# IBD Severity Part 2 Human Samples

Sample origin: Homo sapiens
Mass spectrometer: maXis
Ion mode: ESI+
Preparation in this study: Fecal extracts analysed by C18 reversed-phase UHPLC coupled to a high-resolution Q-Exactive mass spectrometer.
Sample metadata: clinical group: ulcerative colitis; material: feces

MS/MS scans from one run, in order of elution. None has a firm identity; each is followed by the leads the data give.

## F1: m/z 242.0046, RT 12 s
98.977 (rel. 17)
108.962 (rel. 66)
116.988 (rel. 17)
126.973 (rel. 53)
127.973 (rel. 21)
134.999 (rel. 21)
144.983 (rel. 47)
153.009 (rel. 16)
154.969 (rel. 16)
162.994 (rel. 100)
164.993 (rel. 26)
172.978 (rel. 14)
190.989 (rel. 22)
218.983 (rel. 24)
Reads as inorganic or metal-containing ion. Estimated probability 0.80.

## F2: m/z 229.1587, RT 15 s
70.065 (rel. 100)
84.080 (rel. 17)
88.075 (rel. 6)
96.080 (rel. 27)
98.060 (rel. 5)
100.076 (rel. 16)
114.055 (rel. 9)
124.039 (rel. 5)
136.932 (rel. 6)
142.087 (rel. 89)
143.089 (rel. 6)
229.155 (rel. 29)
Fragment formulas: 142.087 C7H12NO2+, 70.065 C4H8N+. Ion C11H21N2O3+, likely [M+H]+ of C11H20N2O3; structure open. Estimated probability 0.87.

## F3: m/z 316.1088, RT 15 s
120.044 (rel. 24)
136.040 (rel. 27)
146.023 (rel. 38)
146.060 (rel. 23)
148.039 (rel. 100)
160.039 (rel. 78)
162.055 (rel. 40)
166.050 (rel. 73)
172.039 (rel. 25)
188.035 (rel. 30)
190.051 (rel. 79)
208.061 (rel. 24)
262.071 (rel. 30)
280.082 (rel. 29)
Likely calcium adduct ion: CaC12H22NO6+. Estimated probability 0.64.

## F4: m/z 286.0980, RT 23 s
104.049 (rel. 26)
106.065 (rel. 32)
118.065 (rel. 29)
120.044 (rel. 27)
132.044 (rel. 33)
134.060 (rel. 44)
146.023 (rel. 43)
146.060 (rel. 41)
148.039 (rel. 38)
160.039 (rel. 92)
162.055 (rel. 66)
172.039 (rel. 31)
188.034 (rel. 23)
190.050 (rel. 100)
Likely calcium adduct ion: CaC11H20NO5+. Estimated probability 0.54.

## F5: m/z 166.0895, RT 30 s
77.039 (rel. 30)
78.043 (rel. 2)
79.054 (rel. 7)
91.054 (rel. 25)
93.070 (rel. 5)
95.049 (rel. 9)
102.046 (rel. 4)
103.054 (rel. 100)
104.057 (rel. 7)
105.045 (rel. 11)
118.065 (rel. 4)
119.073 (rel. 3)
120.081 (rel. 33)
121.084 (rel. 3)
Tentatively Phenylalanine, NC(Cc1ccccc1)C(=O)O or a related isomer (C9H11NO2, [M+H]+). Estimated probability 0.54.
Candidates for C9H11NO2 [M+H]+, with the chance of each: Phenylalanine, NC(Cc1ccccc1)C(=O)O: 0.36 | something else: 0.64

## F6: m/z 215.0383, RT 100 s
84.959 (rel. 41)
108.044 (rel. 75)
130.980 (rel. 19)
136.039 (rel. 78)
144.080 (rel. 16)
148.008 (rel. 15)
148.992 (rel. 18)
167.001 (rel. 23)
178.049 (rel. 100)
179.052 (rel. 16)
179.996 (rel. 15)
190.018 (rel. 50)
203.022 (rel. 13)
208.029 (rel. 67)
Likely calcium adduct ion: CaC8H14NOCl+. Estimated probability 0.61.

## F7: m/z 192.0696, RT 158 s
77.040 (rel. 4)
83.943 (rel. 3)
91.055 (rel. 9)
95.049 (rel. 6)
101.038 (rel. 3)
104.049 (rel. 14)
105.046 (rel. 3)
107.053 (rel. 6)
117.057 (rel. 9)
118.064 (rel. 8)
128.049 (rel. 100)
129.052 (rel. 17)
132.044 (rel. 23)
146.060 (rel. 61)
Likely calcium adduct ion: CaC7H12N4+. Estimated probability 0.59.

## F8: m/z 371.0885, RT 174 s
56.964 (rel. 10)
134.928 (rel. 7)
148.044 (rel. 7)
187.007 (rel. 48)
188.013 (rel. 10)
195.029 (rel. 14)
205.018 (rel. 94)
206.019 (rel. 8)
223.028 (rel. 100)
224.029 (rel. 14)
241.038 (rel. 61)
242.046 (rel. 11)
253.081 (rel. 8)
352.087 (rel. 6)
Reads as metal adduct ion. Estimated probability 0.55.

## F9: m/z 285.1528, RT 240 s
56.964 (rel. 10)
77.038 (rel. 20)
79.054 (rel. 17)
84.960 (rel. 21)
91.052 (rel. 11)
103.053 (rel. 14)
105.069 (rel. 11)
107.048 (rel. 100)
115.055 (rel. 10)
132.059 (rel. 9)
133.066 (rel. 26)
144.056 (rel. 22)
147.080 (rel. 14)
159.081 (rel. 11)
The ion is C18H21O3+. A better scan would help confirm this. Estimated probability 0.98.
Candidates, with the chance of each: Enterodiol, OCC(Cc1cccc(O)c1)C(CO)Cc1cccc(O)c1 as [M+H-H2O]+: 0.30 | Oc1cccc(CC2COCC2Cc2cccc(O)c2)c1 as [M+H]+: 0.05 | something else: 0.65

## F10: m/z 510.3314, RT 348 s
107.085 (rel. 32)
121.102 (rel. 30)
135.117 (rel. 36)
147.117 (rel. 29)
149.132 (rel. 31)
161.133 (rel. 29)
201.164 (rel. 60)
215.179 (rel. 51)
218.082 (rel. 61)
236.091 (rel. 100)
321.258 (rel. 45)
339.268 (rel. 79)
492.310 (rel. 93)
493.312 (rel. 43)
Tentative composition C28H48NO5S+. Estimated probability 0.70.

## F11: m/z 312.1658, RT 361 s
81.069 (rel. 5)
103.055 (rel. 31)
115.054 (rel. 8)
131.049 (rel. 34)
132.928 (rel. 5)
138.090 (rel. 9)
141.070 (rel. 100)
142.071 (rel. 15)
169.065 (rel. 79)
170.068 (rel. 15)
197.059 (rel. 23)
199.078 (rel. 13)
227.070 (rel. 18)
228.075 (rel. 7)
Tentative composition C16H26NO3S+. Estimated probability 0.63.

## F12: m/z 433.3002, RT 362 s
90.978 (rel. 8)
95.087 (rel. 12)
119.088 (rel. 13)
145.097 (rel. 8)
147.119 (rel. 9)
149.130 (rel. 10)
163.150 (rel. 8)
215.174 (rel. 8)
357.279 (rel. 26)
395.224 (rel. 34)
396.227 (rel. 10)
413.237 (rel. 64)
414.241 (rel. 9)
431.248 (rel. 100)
Tentative composition C26H41O5+. Much of the strong signal is not assigned to this ion.

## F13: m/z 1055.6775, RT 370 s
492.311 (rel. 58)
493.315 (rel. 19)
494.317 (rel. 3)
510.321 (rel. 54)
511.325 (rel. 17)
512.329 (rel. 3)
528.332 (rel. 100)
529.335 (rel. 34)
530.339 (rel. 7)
Tentative composition C56H99N2O12S2+. A better scan would help confirm this.

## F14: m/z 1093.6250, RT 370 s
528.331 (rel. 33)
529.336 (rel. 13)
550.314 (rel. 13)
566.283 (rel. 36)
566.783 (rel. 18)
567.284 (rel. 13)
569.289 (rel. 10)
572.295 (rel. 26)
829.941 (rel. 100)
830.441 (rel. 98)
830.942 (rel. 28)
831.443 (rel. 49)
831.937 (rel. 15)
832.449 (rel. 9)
Tentative composition C62H90KN2O12+. Another ion of the same compound would help confirm this.

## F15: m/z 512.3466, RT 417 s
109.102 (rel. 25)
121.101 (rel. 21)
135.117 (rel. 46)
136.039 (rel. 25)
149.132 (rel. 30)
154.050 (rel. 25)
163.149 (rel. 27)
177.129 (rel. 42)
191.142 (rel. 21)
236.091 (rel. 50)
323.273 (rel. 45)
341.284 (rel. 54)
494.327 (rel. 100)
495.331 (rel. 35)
Tentative composition C25H46N5O6+. This spectrum alone may not be enough to confirm it. Estimated probability 0.57.
